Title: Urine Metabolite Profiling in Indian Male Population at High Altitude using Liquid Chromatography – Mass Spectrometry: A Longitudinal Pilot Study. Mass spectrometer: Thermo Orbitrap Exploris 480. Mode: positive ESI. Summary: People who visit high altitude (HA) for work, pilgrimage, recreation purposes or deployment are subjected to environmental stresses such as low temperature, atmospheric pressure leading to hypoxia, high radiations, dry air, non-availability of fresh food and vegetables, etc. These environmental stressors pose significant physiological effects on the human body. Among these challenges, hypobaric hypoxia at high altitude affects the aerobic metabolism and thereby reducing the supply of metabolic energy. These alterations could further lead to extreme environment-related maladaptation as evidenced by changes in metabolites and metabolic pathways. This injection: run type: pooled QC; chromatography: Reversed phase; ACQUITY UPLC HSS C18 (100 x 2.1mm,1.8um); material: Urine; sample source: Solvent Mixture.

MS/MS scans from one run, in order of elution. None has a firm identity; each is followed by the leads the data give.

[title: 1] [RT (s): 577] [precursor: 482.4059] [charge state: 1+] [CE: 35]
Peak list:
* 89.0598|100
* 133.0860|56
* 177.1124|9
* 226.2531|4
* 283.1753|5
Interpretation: Likely formula C25H52O7 ([M+NH4]+, ion C25H56NO7+). Class: Organooxygen compounds. (p = 0.87).
Ranked candidates for C25H52O7 [M+NH4]+: CCCCCCCCCCCCCOCCOCCOCCOCCOCCOCCO: 27% | CCCCCCCCCCCC(C)OCCOCCOCCOCCOCCOCCO (in silico): 8% | none of these: 65%
Peak assignments: 283.1753 = C12H27O7+ (loss of C13H29N) | 226.2531 = C15H32N+

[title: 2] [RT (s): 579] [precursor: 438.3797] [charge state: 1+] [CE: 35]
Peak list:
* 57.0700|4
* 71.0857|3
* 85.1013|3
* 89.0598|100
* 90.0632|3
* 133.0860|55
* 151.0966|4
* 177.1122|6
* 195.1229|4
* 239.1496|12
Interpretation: Likely formula C23H48O6 ([M+NH4]+, ion C23H52NO6+). (p = 0.89).
Ranked candidates for C23H48O6 [M+NH4]+: 2-[2-[2-[2-(2-tridecoxyethoxy)ethoxy]ethoxy]ethoxy]ethanol, CCCCCCCCCCCCCOCCOCCOCCOCCOCCO: 13% | CCCCCCCCCCCC(C)OCCOCCOCCOCCOCCO (in silico): 8% | CCCCCCCC(CCCCC)OCCOCCOCCOCCOCCO: 3% | none of these: 76%
Peak assignments: 239.1496 = C10H23O6+ (loss of C13H29N) | 195.1229 = C8H19O5+ | 151.0966 = C6H15O4+ | 57.0700 = C4H9+

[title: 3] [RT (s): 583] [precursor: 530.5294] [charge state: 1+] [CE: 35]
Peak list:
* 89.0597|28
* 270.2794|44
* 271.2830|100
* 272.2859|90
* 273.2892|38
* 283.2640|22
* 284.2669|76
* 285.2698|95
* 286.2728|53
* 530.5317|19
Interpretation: Fragments with one fitting formula: 89.0597 C4H9O2+. No formula scored well. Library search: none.

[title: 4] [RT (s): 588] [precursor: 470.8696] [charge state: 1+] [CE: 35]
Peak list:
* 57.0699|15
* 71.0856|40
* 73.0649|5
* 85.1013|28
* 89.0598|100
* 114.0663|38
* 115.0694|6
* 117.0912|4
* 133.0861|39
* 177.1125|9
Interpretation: Fragments with one fitting formula: 133.0861 C6H13O3+, 114.0663 C4H8N3O+, 89.0598 C4H9O2+, 85.1013 C6H13+, 73.0649 C4H9O+, 71.0856 C5H11+, 57.0699 C4H9+. No formula scored well. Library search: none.

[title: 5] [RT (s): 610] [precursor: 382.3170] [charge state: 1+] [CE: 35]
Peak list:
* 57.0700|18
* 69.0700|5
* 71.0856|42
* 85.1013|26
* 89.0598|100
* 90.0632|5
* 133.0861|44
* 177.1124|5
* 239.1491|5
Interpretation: Tentatively 3,6,9,12,15-Pentaoxatetracosan-1-ol, CCCCCCCCCOCCOCCOCCOCCOCCO or a related isomer (C19H40O6, [M+NH4]+). Class: Organooxygen compounds. (p = 0.51).
Ranked candidates for C19H40O6 [M+NH4]+: 3,6,9,12,15-Pentaoxatetracosan-1-ol, CCCCCCCCCOCCOCCOCCOCCOCCO: 37% | CCC(C)CCCCCOCCOCCOCCOCCOCCO: 7% | CCCCCCC(C)COCCOCCOCCOCCOCCO: 7% | CCCC(C)CCCCOCCOCCOCCOCCOCCO: 5% | CCCCCC(C)CCOCCOCCOCCOCCOCCO: 5% | none of these: 39%
Peak assignments: 239.1491 = C10H23O6+ (loss of C9H21N) | 177.1124 = C8H17O4+ | 133.0861 = C6H13O3+ | 89.0598 = C4H9O2+ | 85.1013 = C6H13+ | 71.0856 = C5H11+ | 69.0700 = C5H9+ | 57.0700 = C4H9+

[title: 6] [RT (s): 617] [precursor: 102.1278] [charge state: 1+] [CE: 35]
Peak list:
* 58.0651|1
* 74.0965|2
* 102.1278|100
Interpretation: Likely formula C6H15N ([M+H]+, ion C6H16N+). Class: Organonitrogen compounds. (p = 0.91).
Ranked candidates for C6H15N [M+H]+: Triethylamine, CCN(CC)CC: 49% | none of these: 51%
Peak assignments: 102.1278 = precursor | 74.0965 = C4H12N+ (loss of C2H4) | 58.0651 = C3H8N+ (loss of C3H8)

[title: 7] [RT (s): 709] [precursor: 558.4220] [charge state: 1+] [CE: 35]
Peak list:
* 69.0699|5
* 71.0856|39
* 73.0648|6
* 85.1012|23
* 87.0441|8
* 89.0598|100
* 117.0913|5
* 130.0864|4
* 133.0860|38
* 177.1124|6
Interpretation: Tentatively CCCCCCCCCOCCOCCOCCOCCOCCOCCOCCOCCOCCO (C27H56O10, [M+NH4]+). (p = 0.56).
Ranked candidates for C27H56O10 [M+NH4]+: CCCCCCCCCOCCOCCOCCOCCOCCOCCOCCOCCOCCO: 56% | none of these: 44%
Peak assignments: 177.1124 = C8H17O4+ | 133.0860 = C6H13O3+ | 117.0913 = C6H13O2+ | 89.0598 = C4H9O2+ | 87.0441 = C4H7O2+ | 85.1012 = C6H13+ | 73.0648 = C4H9O+ | 71.0856 = C5H11+ | 69.0699 = C5H9+

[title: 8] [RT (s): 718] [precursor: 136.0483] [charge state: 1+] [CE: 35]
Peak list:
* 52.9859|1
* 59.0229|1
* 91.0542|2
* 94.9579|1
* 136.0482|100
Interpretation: The ion is C4H7N3NaO+. This ion alone may not settle the call.

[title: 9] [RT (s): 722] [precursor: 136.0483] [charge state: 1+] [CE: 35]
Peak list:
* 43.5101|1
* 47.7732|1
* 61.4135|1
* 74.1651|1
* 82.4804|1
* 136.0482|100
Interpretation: The ion is C4H7N3NaO+. This ion alone may not settle the call.

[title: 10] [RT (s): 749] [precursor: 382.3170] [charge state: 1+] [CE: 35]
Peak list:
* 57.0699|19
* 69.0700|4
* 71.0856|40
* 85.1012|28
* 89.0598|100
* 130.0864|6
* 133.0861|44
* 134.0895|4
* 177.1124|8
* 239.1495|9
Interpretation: Tentatively 3,6,9,12,15-Pentaoxatetracosan-1-ol, CCCCCCCCCOCCOCCOCCOCCOCCO or a related isomer (C19H40O6, [M+NH4]+). Class: Organooxygen compounds. (p = 0.51).
Ranked candidates for C19H40O6 [M+NH4]+: 3,6,9,12,15-Pentaoxatetracosan-1-ol, CCCCCCCCCOCCOCCOCCOCCOCCO: 37% | CCC(C)CCCCCOCCOCCOCCOCCOCCO: 7% | CCCCCCC(C)COCCOCCOCCOCCOCCO: 7% | CCCC(C)CCCCOCCOCCOCCOCCOCCO: 5% | CCCCCC(C)CCOCCOCCOCCOCCOCCO: 5% | none of these: 39%
Peak assignments: 239.1495 = C10H23O6+ (loss of C9H21N) | 177.1124 = C8H17O4+ | 133.0861 = C6H13O3+ | 89.0598 = C4H9O2+ | 85.1012 = C6H13+ | 71.0856 = C5H11+ | 69.0700 = C5H9+ | 57.0699 = C4H9+

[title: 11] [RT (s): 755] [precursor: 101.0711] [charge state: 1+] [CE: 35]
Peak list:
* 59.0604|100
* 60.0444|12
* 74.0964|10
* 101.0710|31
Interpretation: Likely formula C4H8N2O ([M+H]+, ion C4H9N2O+). (p = 0.78).
Ranked candidates for C4H8N2O [M+H]+: N-(1-aminoethenyl)acetamide, C=C(N)NC(C)=O: 19% | N-(methyliminomethyl)acetamide, CN=CNC(C)=O: 7% | none of these: 74%
Peak assignments: 101.0710 = precursor | 60.0444 = C2H6NO+ (loss of C2H3N) | 59.0604 = C2H7N2+ (loss of C2H2O)

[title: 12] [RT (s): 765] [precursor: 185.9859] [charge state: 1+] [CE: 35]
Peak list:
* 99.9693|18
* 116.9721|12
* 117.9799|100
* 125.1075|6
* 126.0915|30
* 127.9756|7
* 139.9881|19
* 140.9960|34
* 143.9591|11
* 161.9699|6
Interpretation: Reads as inorganic or metal-containing ion. (p = 0.80)

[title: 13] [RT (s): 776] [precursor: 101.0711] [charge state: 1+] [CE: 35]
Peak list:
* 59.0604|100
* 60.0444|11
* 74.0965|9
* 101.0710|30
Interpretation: Likely formula C4H8N2O ([M+H]+, ion C4H9N2O+). (p = 0.78).
Ranked candidates for C4H8N2O [M+H]+: N-(1-aminoethenyl)acetamide, C=C(N)NC(C)=O: 19% | N-(methyliminomethyl)acetamide, CN=CNC(C)=O: 7% | none of these: 74%
Peak assignments: 101.0710 = precursor | 60.0444 = C2H6NO+ (loss of C2H3N) | 59.0604 = C2H7N2+ (loss of C2H2O)

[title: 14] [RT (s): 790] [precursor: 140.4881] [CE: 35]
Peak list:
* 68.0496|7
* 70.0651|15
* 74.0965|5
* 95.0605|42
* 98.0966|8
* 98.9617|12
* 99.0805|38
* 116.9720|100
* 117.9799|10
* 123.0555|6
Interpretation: No formula scored well. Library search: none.

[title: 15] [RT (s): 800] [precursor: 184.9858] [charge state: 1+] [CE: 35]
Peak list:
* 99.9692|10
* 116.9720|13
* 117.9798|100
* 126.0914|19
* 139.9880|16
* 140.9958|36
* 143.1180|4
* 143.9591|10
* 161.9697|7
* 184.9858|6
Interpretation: Reads as inorganic or metal-containing ion. (p = 0.80)
